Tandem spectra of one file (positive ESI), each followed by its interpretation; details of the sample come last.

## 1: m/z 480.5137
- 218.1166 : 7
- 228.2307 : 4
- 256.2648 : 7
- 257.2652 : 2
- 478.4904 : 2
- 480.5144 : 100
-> Best ion formula, uncertain: C32H66NO+. It comes off at 12.9 min.

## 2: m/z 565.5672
- 135.0905 : 6
- 137.1059 : 2
- 139.1241 : 2
- 165.0910 : 5 [C10H13O2+]
- 281.2942 : 18 [C18H37N2+]
- 282.2789 : 96 [C18H36NO+]
- 283.2823 : 22
- 299.3054 : 29 [C18H39N2O+]
- 300.3083 : 8
- 309.3262 : 14 [C20H41N2+]
- 310.3103 : 100 [C20H40NO+]
- 311.3142 : 23
- 312.3224 : 2
- 327.3377 : 26 [C20H43N2O+]
- 328.3391 : 4
- 565.5707 : 8 [C36H73N2O2+ precursor]
-> [M+H]+ of C36H72N2O2; a weak lead is N-[2-(hexadecanoylamino)ethyl]octadecanamide, CCCCCCCCCCCCCCCCCC(=O)NCCNC(=O)CCCCCCCCCCCCCCC or something close to it. Likely class: Fatty Acyls. It comes off at 13.0 min.
Possible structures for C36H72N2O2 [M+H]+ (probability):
- N-[2-(hexadecanoylamino)ethyl]octadecanamide, CCCCCCCCCCCCCCCCCC(=O)NCCNC(=O)CCCCCCCCCCCCCCC 0.63
- not listed 0.37

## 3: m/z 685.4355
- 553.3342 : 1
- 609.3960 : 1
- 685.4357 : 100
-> Best ion formula, uncertain: C42H63NaO4P+. Another ion of the same compound would help confirm this. It comes off at 11.7 min.

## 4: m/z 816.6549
- 184.0740 : 3
- 245.2284 : 5
- 262.2520 : 21 [C18H32N+]
- 263.2404 : 9
- 280.2626 : 33 [C18H34NO+]
- 281.2675 : 8
- 298.2743 : 15 [C18H36NO2+]
- 299.2761 : 4
- 316.2850 : 5 [C18H38NO3+]
- 356.3532 : 8 [C22H46NO2+]
- 398.3613 : 3
- 428.3756 : 2
- 535.2648 : 3
- 600.5696 : 6
- 601.5732 : 3
- 618.5826 : 20 [C40H76NO3+]
- 619.5847 : 8
- 636.5925 : 100 [C40H78NO4+]
- 637.5951 : 44
- 638.5994 : 10
- 654.6024 : 53 [C40H80NO5+]
- 655.6064 : 26
- 656.6134 : 7
- 813.5883 : 3
- 814.5858 : 3
-> Tentatively the lipid HexCer 40:1;O4 (C46H89NO10, [M+H]+). It comes off at 11.4 min.

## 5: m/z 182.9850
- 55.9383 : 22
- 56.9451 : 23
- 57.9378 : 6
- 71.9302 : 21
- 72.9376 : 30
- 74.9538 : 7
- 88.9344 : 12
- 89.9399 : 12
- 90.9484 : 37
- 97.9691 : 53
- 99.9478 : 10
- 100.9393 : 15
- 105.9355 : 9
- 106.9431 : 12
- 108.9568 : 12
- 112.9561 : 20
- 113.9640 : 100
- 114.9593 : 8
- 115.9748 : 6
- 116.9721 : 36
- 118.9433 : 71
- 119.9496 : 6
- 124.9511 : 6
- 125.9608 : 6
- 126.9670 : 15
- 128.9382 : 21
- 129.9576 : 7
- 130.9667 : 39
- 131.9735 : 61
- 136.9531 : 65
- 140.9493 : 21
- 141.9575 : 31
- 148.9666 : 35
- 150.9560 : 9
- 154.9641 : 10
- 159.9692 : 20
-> Likely inorganic or metal-containing ion. It comes off at 13.4 min.

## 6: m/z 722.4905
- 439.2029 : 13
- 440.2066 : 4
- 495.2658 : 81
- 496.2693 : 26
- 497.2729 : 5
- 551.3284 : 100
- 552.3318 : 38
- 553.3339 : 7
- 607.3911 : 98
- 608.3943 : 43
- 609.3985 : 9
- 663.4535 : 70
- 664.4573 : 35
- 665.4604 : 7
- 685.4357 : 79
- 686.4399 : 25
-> No annotation. It comes off at 11.8 min.

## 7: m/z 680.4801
- 383.1386 : 2
- 439.2000 : 18
- 440.2045 : 5
- 495.2663 : 88 [C30H40O4P+]
- 496.2699 : 29
- 497.2743 : 5
- 551.3286 : 100 [C34H48O4P+]
- 552.3329 : 44
- 553.3329 : 8
- 607.3905 : 90 [C38H56O4P+]
- 608.3928 : 36
- 609.3961 : 6
- 663.4547 : 54 [C42H64O4P+]
- 664.4583 : 33
- 665.4574 : 7
-> Likely Tris(2,4-di-tert-butylphenyl)phosphate, CC(C)(C)c1ccc(OP(=O)(Oc2ccc(C(C)(C)C)cc2C(C)(C)C)Oc2ccc(C(C)(C)C)cc2C(C)(C)C)c(C(C)(C)C)c1 (C42H63O4P, [M+NH4]+). Likely class: Organic phosphoric acids and derivatives. It comes off at 11.8 min.
Possible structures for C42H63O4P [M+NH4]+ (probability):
- Tris(2,4-di-tert-butylphenyl)phosphate, CC(C)(C)c1ccc(OP(=O)(Oc2ccc(C(C)(C)C)cc2C(C)(C)C)Oc2ccc(C(C)(C)C)cc2C(C)(C)C)c(C(C)(C)C)c1 0.80
- not listed 0.20

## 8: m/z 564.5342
- 94.0643 : 7 [C6H8N+]
- 109.1034 : 2
- 133.1012 : 2
- 135.0918 : 27
- 136.0627 : 3
- 165.0913 : 6 [C10H13O2+]
- 250.2543 : 13
- 262.2529 : 100 [C18H32N+]
- 263.2567 : 30
- 264.2592 : 4
- 280.2643 : 15 [C18H34NO+]
- 281.2679 : 7
- 284.2954 : 7 [C18H38NO+]
- 546.5134 : 7
- 561.4016 : 2
-> Tentatively the lipid Cer 36:2;O2 (C36H69NO3, [M+H]+). This scan alone may not settle the call. It comes off at 11.6 min.

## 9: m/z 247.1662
- 83.0605 : 4 [C4H7N2+]
- 107.0608 : 6 [C6H7N2+]
- 124.0868 : 100 [C6H10N3+]
- 125.0867 : 5
- 148.0869 : 26 [C8H10N3+]
- 165.1126 : 11 [C8H13N4+]
- 189.1102 : 2
- 204.1147 : 3
-> Best ion formula, uncertain: C12H19N6+. It comes off at 13.2 min.

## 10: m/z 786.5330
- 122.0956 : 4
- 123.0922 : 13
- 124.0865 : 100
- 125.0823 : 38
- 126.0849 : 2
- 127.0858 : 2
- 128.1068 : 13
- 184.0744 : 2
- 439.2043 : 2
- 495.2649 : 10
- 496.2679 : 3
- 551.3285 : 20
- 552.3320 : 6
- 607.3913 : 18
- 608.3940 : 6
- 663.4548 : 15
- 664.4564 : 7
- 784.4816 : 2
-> Small ions: 125.0823 C5H9N4+, 124.0865 C6H10N3+, 123.0922 C7H11N2+. It comes off at 11.8 min.

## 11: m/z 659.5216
- 165.0952 : 1
- 321.2397 : 16 [C18H34NaO3+]
- 322.2430 : 4
- 323.2452 : 1
- 337.2750 : 1 [C21H37O3+]
- 339.2871 : 4 [C19H40NaO3+]
- 340.2928 : 1
- 341.2988 : 1
- 355.2933 : 1
- 361.2650 : 1
- 377.2661 : 6 [C21H38NaO4+]
- 378.2665 : 2
- 657.5057 : 1
- 659.5221 : 100 [C39H72NaO6+ precursor]
-> Ion C39H72NaO6+, likely [M+Na]+ of C39H72O6; structure open. Likely class: Glycerolipids. It comes off at 11.5 min.
Possible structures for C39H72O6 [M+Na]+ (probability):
- CCCCCCC(O)CC=CCCCCCCCC(=O)OCCCOC(=O)CCCCCCCC=CCC(O)CCCCCC 0.11
- CCCCCCC(O)CC=CCCCCCCCC(=O)OCC(C)OC(=O)CCCCCCCC=CCC(O)CCCCCC 0.06
- not listed 0.83

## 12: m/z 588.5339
- 306.2780 : 100 [C20H36NO+]
- 307.2803 : 26
- 308.2938 : 79 [C20H38NO+]
- 309.2977 : 21
- 310.3086 : 6
- 324.2896 : 21 [C20H38NO2+]
- 325.2913 : 6
- 326.3043 : 20 [C20H40NO2+]
- 327.3089 : 6
-> Ion C38H70NO3+, likely [M+H]+ of C38H69NO3; structure open. It comes off at 11.9 min.
Possible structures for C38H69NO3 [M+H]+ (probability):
- CCCCCC=CCC=CCCCCCCCC(=O)NCCOC(=O)CCCCCCCC=CCCCCCCCC (in silico) 0.14
- not listed 0.86

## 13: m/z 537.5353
- 281.2947 : 15 [C18H37N2+]
- 282.2785 : 100 [C18H36NO+]
- 283.2821 : 20
- 284.2844 : 2
- 299.3051 : 20 [C18H39N2O+]
- 300.3090 : 5
- 537.5339 : 3 [C34H69N2O2+ precursor]
-> [M+H]+ of C34H68N2O2; a weak lead is N-[2-(hexadecanoylamino)ethyl]hexadecanamide, CCCCCCCCCCCCCCCC(=O)NCCNC(=O)CCCCCCCCCCCCCCC or something close to it. Likely class: Fatty Acyls. It comes off at 11.9 min.
Possible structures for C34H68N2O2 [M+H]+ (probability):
- N-[2-(hexadecanoylamino)ethyl]hexadecanamide, CCCCCCCCCCCCCCCC(=O)NCCNC(=O)CCCCCCCCCCCCCCC 0.68
- not listed 0.32

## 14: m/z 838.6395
- 95.0844 : 1
- 184.0724 : 2
- 220.0981 : 1
- 239.2374 : 2 [C16H31O+]
- 247.2450 : 1
- 265.2491 : 2 [C16H34NaO+]
- 313.2698 : 1
- 339.2890 : 1 [C21H39O3+]
- 577.5190 : 24
- 578.5234 : 8
- 579.5204 : 2
- 599.5143 : 1
- 835.5974 : 1
- 836.6179 : 1
- 838.6381 : 100 [C46H89NNaO10+ precursor]
-> Tentatively the lipid HexCer 40:1;O4 (C46H89NO10, [M+Na]+). Another ion of the same compound would help confirm this. It comes off at 11.4 min.

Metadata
Source given for the study: food metagenome
Acquired on: maXis
Material: peanut
Method: dilution 5x
Title: GFOP - subsets - Qemistree
